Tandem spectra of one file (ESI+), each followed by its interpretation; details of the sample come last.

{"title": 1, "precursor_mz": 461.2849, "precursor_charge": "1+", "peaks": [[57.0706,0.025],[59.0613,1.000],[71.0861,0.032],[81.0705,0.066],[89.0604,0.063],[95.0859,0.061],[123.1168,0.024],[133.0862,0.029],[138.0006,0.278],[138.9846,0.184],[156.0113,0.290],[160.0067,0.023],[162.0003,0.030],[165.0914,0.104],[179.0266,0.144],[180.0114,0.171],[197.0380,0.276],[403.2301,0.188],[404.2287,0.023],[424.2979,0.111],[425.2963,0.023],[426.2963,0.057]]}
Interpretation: Fragments with one fitting formula: 95.0859 C7H11+, 89.0604 C4H9O2+, 81.0705 C6H9+, 59.0613 C2H7N2+. Formula: undetermined. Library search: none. RT = 6.9 min

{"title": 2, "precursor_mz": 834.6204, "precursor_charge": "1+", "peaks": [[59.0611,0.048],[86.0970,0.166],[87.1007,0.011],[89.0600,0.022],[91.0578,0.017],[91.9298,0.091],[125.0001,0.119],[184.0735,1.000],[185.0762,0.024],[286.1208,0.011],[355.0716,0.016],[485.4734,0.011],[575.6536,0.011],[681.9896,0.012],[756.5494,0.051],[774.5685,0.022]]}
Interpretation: Ion C45H89NO10P+, likely [M+H]+ of C45H88NO10P; structure open. Likely class: Glycerophospholipids. Estimated probability 0.80. RT = 7.0 min.
Peak formulas, by exact mass: 125.0001: C2H6O4P+ | 86.0970: C5H12N+

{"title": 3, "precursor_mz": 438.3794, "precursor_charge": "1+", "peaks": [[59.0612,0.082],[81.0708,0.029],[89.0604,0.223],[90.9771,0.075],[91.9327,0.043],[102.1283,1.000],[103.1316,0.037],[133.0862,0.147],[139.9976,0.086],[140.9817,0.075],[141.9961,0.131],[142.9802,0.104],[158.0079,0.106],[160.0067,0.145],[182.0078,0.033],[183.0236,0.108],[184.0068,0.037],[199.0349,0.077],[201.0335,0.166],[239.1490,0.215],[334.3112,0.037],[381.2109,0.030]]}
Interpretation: Best ion formula, uncertain: C23H52NO6+. A better scan would help confirm this. Estimated probability 0.75. RT = 7.0 min.
Peak formulas, by exact mass: 239.1490: C10H23O6+

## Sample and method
Source: Homo sapiens
Instrument: Q-Exactive
Preparation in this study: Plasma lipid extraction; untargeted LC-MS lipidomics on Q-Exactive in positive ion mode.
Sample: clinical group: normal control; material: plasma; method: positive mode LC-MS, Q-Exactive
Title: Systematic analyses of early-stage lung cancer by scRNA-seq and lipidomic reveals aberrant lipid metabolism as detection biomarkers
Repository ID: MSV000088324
